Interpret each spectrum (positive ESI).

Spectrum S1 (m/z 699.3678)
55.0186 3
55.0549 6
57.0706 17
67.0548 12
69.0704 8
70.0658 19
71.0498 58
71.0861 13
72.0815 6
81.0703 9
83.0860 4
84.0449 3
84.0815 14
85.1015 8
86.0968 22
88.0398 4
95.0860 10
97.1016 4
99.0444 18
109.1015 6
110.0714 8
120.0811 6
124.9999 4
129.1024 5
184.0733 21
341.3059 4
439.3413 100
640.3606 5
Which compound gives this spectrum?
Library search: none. Tentative formulas, best first: C34H55N2O13+ 0.25. Small ions: 120.0811 C8H10N+, 110.0714 C5H8N3+, 109.1015 C8H13+, 99.0444 C5H7O2+, 95.0860 C7H11+, 86.0968 C5H12N+, 85.1015 C6H13+, 84.0815 C5H10N+, 81.0703 C6H9+, 72.0815 C4H10N+, 71.0861 C5H11+, 71.0498 C4H7O+, 70.0658 C4H8N+, 69.0704 C5H9+, 67.0548 C5H7+, 57.0706 C4H9+, 55.0549 C4H7+. Observed at 3.1 min.

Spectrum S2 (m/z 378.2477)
70.0658 7
72.0812 8
77.9664 5
84.0449 5
84.0812 9
86.0969 12
110.0714 6
115.9771 5
118.9335 4
120.0816 7
129.0183 100 C5H5O4+
139.0022 7
145.8130 5
157.0132 7 C6H5O5+
184.0401 5
185.0810 56 C9H13O4+
194.1721 5
220.0575 4
238.8017 5
259.1536 23 C13H23O5+
353.0776 5
Best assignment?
[M+NH4]+ of C18H32O7, probably Tributyl citrate, CCCCOC(=O)CC(O)(CC(=O)OCCCC)C(=O)OCCCC. Observed at 3.0 min.
Structure candidates for C18H32O7 [M+NH4]+, most likely first: Tributyl citrate, CCCCOC(=O)CC(O)(CC(=O)OCCCC)C(=O)OCCCC 0.74; tris(2-methylpropyl) 2-hydroxypropane-1,2,3-tricarboxylate, CC(C)COC(=O)CC(O)(CC(=O)OCC(C)C)C(=O)OCC(C)C 0.04; something else 0.22

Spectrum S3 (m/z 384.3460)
55.0550 16 C4H7+
57.0706 19 C4H9+
67.0548 7 C5H7+
69.0705 25 C5H9+
71.0861 11 C5H11+
79.0547 3
81.0704 12 C6H9+
83.0860 23 C6H11+
85.1016 4 C6H13+
93.0703 7 C7H9+
95.0859 11 C7H11+
97.0651 7 C6H9O+
97.1015 17 C7H13+
100.0761 6 C5H10NO+
107.0859 5 C8H11+
109.1014 7 C8H13+
111.0809 5 C7H11O+
111.1170 7 C8H15+
114.0916 6 C6H12NO+
121.1011 6 C9H13+
125.0958 3
128.1070 3
135.1169 7 C10H15+
149.1324 5 C11H17+
163.1483 4
303.3037 10
321.3147 21 C22H41O+ (CH5NO2 lost)
338.3412 100
Which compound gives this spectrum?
Composition C23H46NO3+; not identified further. Observed at 3.3 min.

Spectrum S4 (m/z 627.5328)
55.0550 19 C4H7+
57.0706 61 C4H9+
67.0549 56 C5H7+
69.0705 23 C5H9+
71.0861 42 C5H11+
79.0548 34 C6H7+
81.0704 52 C6H9+
83.0860 14 C6H11+
85.1016 23 C6H13+
91.0546 71 C7H7+
93.0703 33 C7H9+
95.0496 7 C6H7O+
95.0859 53 C7H11+
97.1016 13 C7H13+
105.0702 32 C8H9+
107.0858 11 C8H11+
109.1015 18 C8H13+
117.0700 15 C9H9+
119.0857 29 C9H11+
121.1010 9 C9H13+
123.1169 7 C9H15+
131.0856 14 C10H11+
133.1012 16 C10H13+
147.1171 8 C11H15+
184.0735 10
203.1794 16 C15H23+
341.3044 100
627.5338 90 precursor
Annotation?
Tentative composition C39H72NaO4+. Another ion of the same compound would help confirm this. Observed at 3.2 min.

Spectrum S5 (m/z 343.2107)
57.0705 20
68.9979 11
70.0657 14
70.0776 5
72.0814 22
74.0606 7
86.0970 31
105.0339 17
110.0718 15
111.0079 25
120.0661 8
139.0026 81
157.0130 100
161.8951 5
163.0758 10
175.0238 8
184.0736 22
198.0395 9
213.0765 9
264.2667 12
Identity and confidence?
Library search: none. No formula scored well. Small ions: 120.0661 C4H10NO3+, 111.0079 C5H3O3+, 110.0718 C5H8N3+, 86.0970 C5H12N+, 74.0606 C3H8NO+, 72.0814 C4H10N+, 70.0657 C4H8N+, 57.0705 C4H9+. Observed at 3.2 min.

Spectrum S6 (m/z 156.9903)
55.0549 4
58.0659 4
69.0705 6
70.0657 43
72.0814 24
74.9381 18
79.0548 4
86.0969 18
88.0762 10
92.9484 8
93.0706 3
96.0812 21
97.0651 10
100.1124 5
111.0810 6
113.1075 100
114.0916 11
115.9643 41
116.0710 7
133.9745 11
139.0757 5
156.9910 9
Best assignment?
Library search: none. No formula scored well. Observed at 3.3 min.

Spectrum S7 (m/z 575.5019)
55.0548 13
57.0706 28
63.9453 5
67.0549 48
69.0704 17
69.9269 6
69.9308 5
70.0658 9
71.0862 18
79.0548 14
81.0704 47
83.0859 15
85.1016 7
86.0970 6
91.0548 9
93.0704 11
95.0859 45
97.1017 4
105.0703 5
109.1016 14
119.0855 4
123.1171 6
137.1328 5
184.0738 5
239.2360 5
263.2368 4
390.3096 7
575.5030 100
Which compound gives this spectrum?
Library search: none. No formula scored well. Small ions: 137.1328 C10H17+, 123.1171 C9H15+, 119.0855 C9H11+, 109.1016 C8H13+, 105.0703 C8H9+, 97.1017 C7H13+, 95.0859 C7H11+, 93.0704 C7H9+, 91.0548 C7H7+, 86.0970 C5H12N+, 85.1016 C6H13+, 83.0859 C6H11+, 81.0704 C6H9+, 79.0548 C6H7+, 71.0862 C5H11+, 70.0658 C4H8N+, 69.0704 C5H9+, 67.0549 C5H7+, 57.0706 C4H9+, 55.0548 C4H7+. Observed at 3.2 min.

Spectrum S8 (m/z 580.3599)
57.0705 19 C4H9+
67.0548 10 C5H7+
69.0703 14 C5H9+
70.0655 33 C4H8N+
71.0497 30 C4H7O+
71.0736 7
71.0861 12 C5H11+
72.0812 12 C4H10N+
81.0704 14 C6H9+
84.0812 16 C5H10N+
86.0969 34 C5H12N+
88.0397 19 C3H6NO2+
95.0859 11 C7H11+
97.1013 7 C7H13+
98.9846 14 H4O4P+
99.0445 7 C5H7O2+
106.0504 8 C3H8NO3+
109.1014 6 C8H13+
110.0714 15
120.0807 11 C8H10N+
124.9998 24 C2H6O4P+
129.1021 8
155.0101 9 C3H8O5P+
184.0734 100 C5H15NO4P+
280.1719 6
395.3516 18 C25H47O3+
439.3408 60
580.3634 17 precursor
What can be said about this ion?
Tentative composition C28H55NO9P+. Observed at 3.1 min.

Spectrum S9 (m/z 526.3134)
55.0550 4 C4H7+
57.0342 5 C3H5O+
57.0706 27 C4H9+
60.0451 13 C2H6NO+
67.0549 7 C5H7+
69.0704 6 C5H9+
70.0293 3
71.0862 21 C5H11+
81.0704 9 C6H9+
83.0860 6 C6H11+
85.1017 12 C6H13+
88.0397 74 C3H6NO2+
95.0859 13 C7H11+
97.1015 5 C7H13+
98.9845 31 H4O4P+
106.0502 32 C3H8NO3+
109.1013 5 C8H13+
155.0103 28 C3H8O5P+
173.0209 6 C3H10O6P+
267.2675 4
341.3044 100 C21H41O3+
354.2999 9 C21H40NO3+
385.2716 4
421.2706 25
What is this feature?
Tentatively the lipid LPS 18:0 (C24H48NO9P, [M+H]+). Observed at 3.0 min.

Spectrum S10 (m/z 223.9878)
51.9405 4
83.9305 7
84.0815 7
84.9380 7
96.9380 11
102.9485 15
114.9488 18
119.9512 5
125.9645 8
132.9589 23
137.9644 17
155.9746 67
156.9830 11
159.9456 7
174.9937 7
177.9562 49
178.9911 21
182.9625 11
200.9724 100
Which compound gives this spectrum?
Likely inorganic or metal-containing ion. Observed at 3.3 min.

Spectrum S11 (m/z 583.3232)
55.0549 4 C4H7+
57.0341 6 C3H5O+
57.0706 27 C4H9+
67.0548 10 C5H7+
69.0705 7 C5H9+
70.0656 5
71.0861 19 C5H11+
81.0341 7 C5H5O+
81.0705 13 C6H9+
83.0859 6 C6H11+
84.0810 4
85.1016 10 C6H13+
86.0968 5
95.0860 15 C7H11+
97.1015 7 C7H13+
98.9845 71 H4O4P+
109.0285 5 C6H5O2+
109.1014 6 C8H13+
110.0714 5
155.0103 100 C3H8O5P+
184.0726 3
267.2681 6 C18H35O+
317.0621 10
341.3045 67 C21H41O3+
421.2702 11
429.3211 7 C24H45O6+
565.3093 4
Annotation?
Likely the lipid LPI 18:0 (C27H53O12P, [M+H-H2O]+). Observed at 3.0 min.

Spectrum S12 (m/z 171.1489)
55.0549 8 C4H7+
69.0703 3
72.0450 24 C3H6NO+ (C6H13N lost)
72.0813 13 C4H10N+ (C5H9NO lost)
83.0859 9 C6H11+ (C3H8N2O lost)
84.0449 66 C4H6NO+ (C5H13N lost)
86.0968 4
89.0714 27 C3H9N2O+ (C6H10 lost)
100.1124 100 C6H14N+ (C3H5NO lost)
113.1075 7 C6H13N2+ (C3H6O lost)
128.1437 4
130.0500 56
142.1462 9
171.1491 33 precursor
Best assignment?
C9H19N2O+; most likely C9H18N2O as [M+H]+. No structure assigned. Observed at 3.0 min.

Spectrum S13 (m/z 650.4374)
60.0815 6 C3H10N+
86.0969 32 C5H12N+
104.1072 3
124.9999 19 C2H6O4P+
184.0733 100 C5H15NO4P+
650.4394 7 precursor
Best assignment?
Likely the lipid PC 25:1;O (C33H65NO9P, [M]+). Observed at 3.1 min.

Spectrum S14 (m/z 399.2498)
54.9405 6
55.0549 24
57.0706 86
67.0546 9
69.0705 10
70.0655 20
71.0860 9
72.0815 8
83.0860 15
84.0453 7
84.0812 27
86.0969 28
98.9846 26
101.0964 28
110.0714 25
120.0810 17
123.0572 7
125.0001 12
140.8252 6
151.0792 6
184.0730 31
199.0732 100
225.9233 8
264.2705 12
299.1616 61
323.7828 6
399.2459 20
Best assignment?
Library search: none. No formula scored well. Small ions: 120.0810 C8H10N+, 110.0714 C5H8N3+, 101.0964 C6H13O+, 86.0969 C5H12N+, 84.0812 C5H10N+, 84.0453 C4H6NO+, 83.0860 C6H11+, 72.0815 C4H10N+, 71.0860 C5H11+, 70.0655 C4H8N+, 69.0705 C5H9+, 67.0546 C5H7+, 57.0706 C4H9+, 55.0549 C4H7+. Observed at 3.0 min.

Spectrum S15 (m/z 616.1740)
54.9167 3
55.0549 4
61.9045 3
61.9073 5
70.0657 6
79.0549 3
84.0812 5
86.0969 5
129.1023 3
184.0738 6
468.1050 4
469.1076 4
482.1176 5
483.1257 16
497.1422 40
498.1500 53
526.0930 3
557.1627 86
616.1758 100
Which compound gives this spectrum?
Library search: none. Tentative formulas, best first: C40H26NO6+ 0.18. Small ions: 86.0969 C5H12N+, 84.0812 C5H10N+, 70.0657 C4H8N+. Observed at 3.3 min.

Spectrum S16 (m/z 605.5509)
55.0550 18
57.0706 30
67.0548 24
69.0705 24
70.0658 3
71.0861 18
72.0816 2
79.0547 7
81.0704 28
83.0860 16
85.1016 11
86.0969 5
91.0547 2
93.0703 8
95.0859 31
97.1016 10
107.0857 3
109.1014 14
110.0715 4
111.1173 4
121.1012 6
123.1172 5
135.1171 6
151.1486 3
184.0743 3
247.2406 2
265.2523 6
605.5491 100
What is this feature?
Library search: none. No formula scored well. Small ions: 151.1486 C11H19+, 135.1171 C10H15+, 123.1172 C9H15+, 121.1012 C9H13+, 111.1173 C8H15+, 110.0715 C5H8N3+, 109.1014 C8H13+, 107.0857 C8H11+, 97.1016 C7H13+, 95.0859 C7H11+, 93.0703 C7H9+, 91.0547 C7H7+, 86.0969 C5H12N+, 85.1016 C6H13+, 83.0860 C6H11+, 81.0704 C6H9+, 79.0547 C6H7+, 72.0816 C4H10N+, 71.0861 C5H11+, 70.0658 C4H8N+, 69.0705 C5H9+, 67.0548 C5H7+, 57.0706 C4H9+, 55.0550 C4H7+. Observed at 3.3 min.

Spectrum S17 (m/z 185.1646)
58.9432 8
70.0657 28 C4H8N+
72.0814 98 C4H10N+
74.9381 7
84.0813 6 C5H10N+
86.0969 18 C5H12N+ (C5H9NO lost)
96.0811 8 C6H10N+ (C4H11NO lost)
97.0764 21 C5H9N2+ (C5H12O lost)
98.0967 11 C6H12N+ (C4H9NO lost)
98.9615 14
112.0999 15
113.1076 8 C6H13N2+ (C4H8O lost)
114.0916 100 C6H12NO+ (C4H9N lost)
114.9564 43
115.9643 25
116.9720 77
117.9799 44
125.1074 11 C7H13N2+ (C3H8O lost)
129.0186 7
132.9669 21
133.9743 6
139.9879 23
140.9956 15
141.1386 79 C8H17N2+ (C2H4O lost)
155.9822 9
156.9908 9
161.9694 19
185.1649 47 precursor
What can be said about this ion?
Tentative composition C10H21N2O+. Observed at 3.2 min.

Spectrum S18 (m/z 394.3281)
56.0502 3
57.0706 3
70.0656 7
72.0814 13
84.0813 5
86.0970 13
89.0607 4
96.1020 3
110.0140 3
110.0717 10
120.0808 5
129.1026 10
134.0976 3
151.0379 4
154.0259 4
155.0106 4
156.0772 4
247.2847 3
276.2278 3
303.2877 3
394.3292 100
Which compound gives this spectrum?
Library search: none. No formula scored well. Small ions: 156.0772 C6H10N3O2+, 129.1026 C6H13N2O+, 120.0808 C8H10N+, 110.0717 C5H8N3+, 86.0970 C5H12N+, 84.0813 C5H10N+, 72.0814 C4H10N+, 70.0656 C4H8N+, 57.0706 C4H9+, 56.0502 C3H6N+. Observed at 3.1 min.

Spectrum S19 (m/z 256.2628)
55.0549 5 C4H7+
57.0707 11 C4H9+
60.0451 2 C2H6NO+
67.0548 5 C5H7+
69.0705 5 C5H9+
70.0658 2 C4H8N+
71.0498 4 C4H7O+
71.0862 4 C5H11+
72.0812 4 C4H10N+
74.0605 4 C3H8NO+
81.0704 6 C6H9+
83.0861 4 C6H11+
84.0812 3 C5H10N+
86.0971 2 C5H12N+
88.0761 11 C4H10NO+
95.0859 6 C7H11+
97.1013 2 C7H13+
102.0916 6 C5H12NO+
131.0735 2
139.0309 3
142.8116 2
238.1002 7
238.2510 2
256.2633 100 precursor
What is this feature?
C16H34NO+; most likely C16H33NO as [M+H]+. No structure assigned. Observed at 3.2 min.
Structure candidates for C16H33NO [M+H]+, most likely first: Palmitamide, CCCCCCCCCCCCCCCC(N)=O 0.39; something else 0.61

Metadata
Acquired on: Q Exactive Plus
Run type: pooled QC
Method: positive mode, C8 column, Q Exactive Plus
Dataset: Leishmania-8-13-2020-Hamster-liver-gut-spleen-negative
